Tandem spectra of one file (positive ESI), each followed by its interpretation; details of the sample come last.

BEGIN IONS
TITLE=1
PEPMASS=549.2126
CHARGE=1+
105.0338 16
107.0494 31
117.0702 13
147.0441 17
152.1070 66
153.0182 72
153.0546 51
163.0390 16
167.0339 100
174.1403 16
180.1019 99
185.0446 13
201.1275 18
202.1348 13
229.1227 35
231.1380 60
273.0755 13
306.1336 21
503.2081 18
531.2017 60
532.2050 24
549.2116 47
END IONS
Neutral losses: CH2O2 to 503.2081. Fragments with one fitting formula: 117.0702 C9H9+, 107.0494 C7H7O+. Tentative formulas, best first: C32H29N4O5+, score 0.29. tR 259 s.

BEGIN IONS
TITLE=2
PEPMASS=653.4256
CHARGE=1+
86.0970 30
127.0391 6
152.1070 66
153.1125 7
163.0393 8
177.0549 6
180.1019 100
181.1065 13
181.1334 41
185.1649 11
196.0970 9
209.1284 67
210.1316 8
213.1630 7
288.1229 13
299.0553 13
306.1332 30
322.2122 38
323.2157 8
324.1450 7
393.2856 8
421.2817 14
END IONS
Fragments with one fitting formula: 127.0391 C6H7O3+, 86.0970 C5H12N+. tR 262 s.

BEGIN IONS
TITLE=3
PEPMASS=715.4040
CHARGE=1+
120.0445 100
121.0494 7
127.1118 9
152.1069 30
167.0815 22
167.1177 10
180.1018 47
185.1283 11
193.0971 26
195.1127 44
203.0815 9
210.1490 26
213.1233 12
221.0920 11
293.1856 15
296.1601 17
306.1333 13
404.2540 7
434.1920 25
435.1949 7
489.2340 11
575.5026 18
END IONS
Fragments with one fitting formula: 127.1118 C8H15O+. tR 265 s.

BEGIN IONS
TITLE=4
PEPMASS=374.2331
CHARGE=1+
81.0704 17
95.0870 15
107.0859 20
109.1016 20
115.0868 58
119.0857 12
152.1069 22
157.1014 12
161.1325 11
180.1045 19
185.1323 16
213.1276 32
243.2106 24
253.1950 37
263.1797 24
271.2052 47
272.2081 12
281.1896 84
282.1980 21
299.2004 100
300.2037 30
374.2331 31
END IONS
Tentative composition C22H32NO4+. (p = 0.88). tR 267 s.
Peak assignments: 81.0704 = C6H9+ | 107.0859 = C8H11+ | 109.1016 = C8H13+ | 119.0857 = C9H11+ | 152.1069 = C9H14NO+ | 157.1014 = C12H13+ | 161.1325 = C12H17+ | 185.1323 = C14H17+ | 213.1276 = C15H17O+ | 243.2106 = C18H27+ | 253.1950 = C19H25+ | 263.1797 = C20H23+ | 271.2052 = C19H27O+ | 281.1896 = C20H25O+ | 282.1980 = C20H26O+• | 299.2004 = C20H27O2+ | 374.2331 = C22H32NO4+ precursor

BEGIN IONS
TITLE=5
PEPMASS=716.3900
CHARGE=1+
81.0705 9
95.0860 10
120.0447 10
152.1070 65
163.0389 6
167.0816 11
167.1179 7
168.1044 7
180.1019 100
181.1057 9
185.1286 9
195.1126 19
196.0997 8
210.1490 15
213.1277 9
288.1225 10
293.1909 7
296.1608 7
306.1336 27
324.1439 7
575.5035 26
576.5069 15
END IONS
Fragments with one fitting formula: 95.0860 C7H11+, 81.0705 C6H9+. tR 269 s.

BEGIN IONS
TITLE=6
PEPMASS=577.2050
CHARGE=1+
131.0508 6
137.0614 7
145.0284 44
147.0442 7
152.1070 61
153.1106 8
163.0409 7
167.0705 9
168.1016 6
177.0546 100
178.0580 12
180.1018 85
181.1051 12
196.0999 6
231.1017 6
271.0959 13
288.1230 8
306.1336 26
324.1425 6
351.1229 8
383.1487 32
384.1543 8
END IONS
Tentative composition C32H33O10+. This scan alone may not settle the call. tR 270 s.

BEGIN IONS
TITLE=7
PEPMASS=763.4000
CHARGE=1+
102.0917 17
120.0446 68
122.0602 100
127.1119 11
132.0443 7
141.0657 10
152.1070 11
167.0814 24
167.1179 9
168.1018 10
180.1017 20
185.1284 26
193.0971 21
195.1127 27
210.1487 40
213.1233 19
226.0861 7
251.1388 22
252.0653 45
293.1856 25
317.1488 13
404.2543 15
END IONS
Fragments with one fitting formula: 141.0657 C6H9N2O2+, 127.1119 C8H15O+, 122.0602 C7H8NO+, 102.0917 C5H12NO+. tR 272 s.

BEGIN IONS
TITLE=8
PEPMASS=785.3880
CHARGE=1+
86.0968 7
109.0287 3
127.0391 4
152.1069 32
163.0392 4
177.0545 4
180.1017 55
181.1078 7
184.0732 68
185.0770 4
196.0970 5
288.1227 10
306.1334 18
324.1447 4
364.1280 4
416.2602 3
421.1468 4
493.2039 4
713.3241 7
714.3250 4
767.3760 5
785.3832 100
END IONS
Fragments with one fitting formula: 127.0391 C6H7O3+, 109.0287 C6H5O2+, 86.0968 C5H12N+. tR 272 s.

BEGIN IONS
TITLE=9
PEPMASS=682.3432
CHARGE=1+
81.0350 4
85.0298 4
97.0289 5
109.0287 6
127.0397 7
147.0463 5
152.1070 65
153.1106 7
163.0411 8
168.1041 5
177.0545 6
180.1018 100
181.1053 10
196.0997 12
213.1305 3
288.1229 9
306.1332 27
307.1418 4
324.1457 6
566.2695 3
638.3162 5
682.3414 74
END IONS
Fragments with one fitting formula: 127.0397 C6H7O3+, 109.0287 C6H5O2+, 97.0289 C5H5O2+. tR 273 s.

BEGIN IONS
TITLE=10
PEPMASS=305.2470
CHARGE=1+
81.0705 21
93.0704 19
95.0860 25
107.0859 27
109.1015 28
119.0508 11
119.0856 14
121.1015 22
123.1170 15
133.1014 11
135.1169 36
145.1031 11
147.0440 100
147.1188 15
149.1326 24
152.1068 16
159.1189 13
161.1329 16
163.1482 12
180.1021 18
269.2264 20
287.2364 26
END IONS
The ion is C20H33O2+. (p = 1.00). tR 274 s.
Peak assignments: 81.0705 = C6H9+ | 93.0704 = C7H9+ | 95.0860 = C7H11+ | 107.0859 = C8H11+ | 109.1015 = C8H13+ | 119.0856 = C9H11+ | 121.1015 = C9H13+ | 123.1170 = C9H15+ | 133.1014 = C10H13+ | 135.1169 = C10H15+ | 149.1326 = C11H17+ | 161.1329 = C12H17+ | 163.1482 = C12H19+ | 269.2264 = C20H29+ | 287.2364 = C20H31O+

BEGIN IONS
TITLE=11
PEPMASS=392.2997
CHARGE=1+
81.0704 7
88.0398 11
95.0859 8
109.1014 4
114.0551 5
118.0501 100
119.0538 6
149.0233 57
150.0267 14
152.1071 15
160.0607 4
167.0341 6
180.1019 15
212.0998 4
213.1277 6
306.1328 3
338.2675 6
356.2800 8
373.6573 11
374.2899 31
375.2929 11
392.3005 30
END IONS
Neutral losses: H2O to 374.2899. Fragments with one fitting formula: 118.0501 C4H8NO3+, 95.0859 C7H11+, 88.0398 C3H6NO2+, 81.0704 C6H9+. tR 275 s.

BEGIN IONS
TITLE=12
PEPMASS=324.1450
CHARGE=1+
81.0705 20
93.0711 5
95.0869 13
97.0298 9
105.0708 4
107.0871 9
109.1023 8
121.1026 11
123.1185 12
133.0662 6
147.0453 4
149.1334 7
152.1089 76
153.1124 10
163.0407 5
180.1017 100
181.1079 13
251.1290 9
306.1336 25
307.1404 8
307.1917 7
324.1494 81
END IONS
Fragments with one fitting formula: 149.1334 C11H17+, 81.0705 C6H9+. tR 275 s.

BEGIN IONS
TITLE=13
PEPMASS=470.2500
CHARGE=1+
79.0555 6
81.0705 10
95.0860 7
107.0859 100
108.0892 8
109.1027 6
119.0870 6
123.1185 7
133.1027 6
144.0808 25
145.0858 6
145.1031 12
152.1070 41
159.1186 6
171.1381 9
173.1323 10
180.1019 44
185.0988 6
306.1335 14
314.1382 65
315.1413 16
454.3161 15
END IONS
Fragments with one fitting formula: 173.1323 C13H17+, 144.0808 C10H10N+, 107.0859 C8H11+, 95.0860 C7H11+, 81.0705 C6H9+. tR 277 s.

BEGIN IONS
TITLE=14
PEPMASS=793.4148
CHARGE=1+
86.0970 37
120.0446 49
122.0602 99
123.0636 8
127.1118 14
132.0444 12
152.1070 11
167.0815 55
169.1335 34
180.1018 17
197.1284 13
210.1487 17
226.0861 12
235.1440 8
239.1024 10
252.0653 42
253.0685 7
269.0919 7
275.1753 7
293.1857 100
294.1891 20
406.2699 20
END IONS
[M+H]+ of C41H56N6O10; a weak lead is Haereoplantin C, CC=C(NC(=O)CCCCCCC)C(=O)NC(=CC)C(=O)NC(CC(C)C)C(=O)NC(C(=O)Nc1ccc(C(=O)NC(C(=O)O)C(C)O)cc1)c1ccc(O)cc1 or something close to it. (p = 0.52). tR 278 s.
Possible structures for C41H56N6O10 [M+H]+ (probability): 40% Haereoplantin C, CC=C(NC(=O)CCCCCCC)C(=O)NC(=CC)C(=O)NC(CC(C)C)C(=O)NC(C(=O)Nc1ccc(C(=O)NC(C(=O)O)C(C)O)cc1)c1ccc(O)cc1 | 60% something else
Peak assignments: 86.0970 = C5H12N+ | 120.0446 = C7H6NO+ | 122.0602 = C7H8NO+ | 127.1118 = C8H15O+ | 132.0444 = C8H6NO+ | 152.1070 = C9H14NO+ | 167.0815 = C8H11N2O2+ | 169.1335 = C9H17N2O+ | 180.1018 = C10H14NO2+ | 197.1284 = C10H17N2O2+ | 210.1487 = C12H20NO2+ | 226.0861 = C14H12NO2+ | 235.1440 = C13H19N2O2+ | 239.1024 = C11H15N2O4+ | 252.0653 = C15H10NO3+ | 269.0919 = C15H13N2O3+ | 275.1753 = C16H23N2O2+ | 406.2699 = C22H36N3O4+

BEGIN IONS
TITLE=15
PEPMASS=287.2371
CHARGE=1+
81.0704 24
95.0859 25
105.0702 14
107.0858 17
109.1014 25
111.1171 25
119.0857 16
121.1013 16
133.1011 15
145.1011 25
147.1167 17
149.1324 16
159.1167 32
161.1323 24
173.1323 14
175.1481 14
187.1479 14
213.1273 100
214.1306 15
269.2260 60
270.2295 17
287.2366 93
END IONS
The ion is C20H31O+. (p = 0.99). tR 284 s.
Possible structures for C20H32O2 [M+H-H2O]+ (probability): 8% Agatholal, C=C1CCC2C(C)(C=O)CCCC2(C)C1CCC(C)=CCO | 6% CC1(C)CCCC2(C=O)C1CCC13CC(CCC12)C(C)(O)C3 | 4% CC1(O)CC23CCC1CC2C1(C)CCCC(C)(C=O)C1CC3 | 82% something else
Peak assignments: 81.0704 = C6H9+ | 95.0859 = C7H11+ | 105.0702 = C8H9+ | 107.0858 = C8H11+ | 109.1014 = C8H13+ | 111.1171 = C8H15+ | 119.0857 = C9H11+ | 121.1013 = C9H13+ | 133.1011 = C10H13+ | 145.1011 = C11H13+ | 147.1167 = C11H15+ | 149.1324 = C11H17+ | 159.1167 = C12H15+ | 161.1323 = C12H17+ | 173.1323 = C13H17+ | 175.1481 = C13H19+ | 187.1479 = C14H19+ | 269.2260 = C20H29+ | 287.2366 = C20H31O+ precursor

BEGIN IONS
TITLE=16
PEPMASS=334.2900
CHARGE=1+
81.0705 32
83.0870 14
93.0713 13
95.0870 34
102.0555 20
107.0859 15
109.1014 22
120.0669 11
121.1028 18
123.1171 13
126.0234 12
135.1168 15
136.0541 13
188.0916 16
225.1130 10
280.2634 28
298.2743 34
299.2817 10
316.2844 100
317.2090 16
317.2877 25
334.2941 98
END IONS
Fragments with one fitting formula: 123.1171 C9H15+, 109.1014 C8H13+, 107.0859 C8H11+, 102.0555 C4H8NO2+, 81.0705 C6H9+. tR 287 s.

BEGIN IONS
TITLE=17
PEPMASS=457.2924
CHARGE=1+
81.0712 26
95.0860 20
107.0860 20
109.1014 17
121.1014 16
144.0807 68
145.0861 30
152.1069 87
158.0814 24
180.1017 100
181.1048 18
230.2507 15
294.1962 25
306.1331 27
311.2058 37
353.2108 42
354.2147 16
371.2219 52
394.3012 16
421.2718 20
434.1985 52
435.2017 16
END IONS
Neutral losses: 2 H2O to 421.2718. Fragments with one fitting formula: 158.0814 C7H12NO3+, 144.0807 C10H10N+, 121.1014 C9H13+, 109.1014 C8H13+, 107.0860 C8H11+, 95.0860 C7H11+. tR 288 s.

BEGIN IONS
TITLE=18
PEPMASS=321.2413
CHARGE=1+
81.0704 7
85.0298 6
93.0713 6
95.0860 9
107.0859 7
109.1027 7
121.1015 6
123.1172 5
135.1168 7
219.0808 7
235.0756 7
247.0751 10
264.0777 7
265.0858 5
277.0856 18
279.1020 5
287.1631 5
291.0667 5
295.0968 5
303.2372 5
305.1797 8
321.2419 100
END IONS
Tentative composition C18H34NaO3+. This ion alone may not settle the call. tR 288 s.

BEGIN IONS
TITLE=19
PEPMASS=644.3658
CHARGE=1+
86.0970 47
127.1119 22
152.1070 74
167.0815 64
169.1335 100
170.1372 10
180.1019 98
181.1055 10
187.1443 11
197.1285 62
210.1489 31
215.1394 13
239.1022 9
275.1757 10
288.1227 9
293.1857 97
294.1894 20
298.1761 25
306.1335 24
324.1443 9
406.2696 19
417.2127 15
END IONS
Fragments with one fitting formula: 127.1119 C8H15O+, 86.0970 C5H12N+. tR 289 s.

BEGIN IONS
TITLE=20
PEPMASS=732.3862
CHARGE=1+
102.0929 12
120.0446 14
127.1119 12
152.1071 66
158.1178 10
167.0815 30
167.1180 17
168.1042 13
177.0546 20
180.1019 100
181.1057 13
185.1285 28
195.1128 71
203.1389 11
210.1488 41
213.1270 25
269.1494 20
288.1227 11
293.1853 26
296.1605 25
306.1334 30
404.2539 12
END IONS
Fragments with one fitting formula: 158.1178 C8H16NO2+, 127.1119 C8H15O+. tR 289 s.

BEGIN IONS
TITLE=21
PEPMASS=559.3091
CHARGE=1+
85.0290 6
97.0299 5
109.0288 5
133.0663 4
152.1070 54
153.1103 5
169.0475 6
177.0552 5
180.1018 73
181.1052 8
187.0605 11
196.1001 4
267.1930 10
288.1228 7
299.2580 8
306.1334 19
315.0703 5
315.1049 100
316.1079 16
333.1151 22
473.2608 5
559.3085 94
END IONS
The ion is C26H48NaO11+. This ion alone may not settle the call. tR 289 s.

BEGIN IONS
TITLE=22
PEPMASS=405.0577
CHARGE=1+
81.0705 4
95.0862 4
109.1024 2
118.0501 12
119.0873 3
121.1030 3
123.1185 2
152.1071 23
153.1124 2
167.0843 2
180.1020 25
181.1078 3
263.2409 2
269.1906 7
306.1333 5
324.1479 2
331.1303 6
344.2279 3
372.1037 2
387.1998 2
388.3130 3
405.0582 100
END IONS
The ion is C20H14NaO8+. This ion alone may not settle the call. tR 290 s.

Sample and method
Sample origin: Zea mays
Mass spectrometer: Q-Exactive
Health: infected
Method: Q-Exactive LC-MS/MS
Title: 3D-Maize I
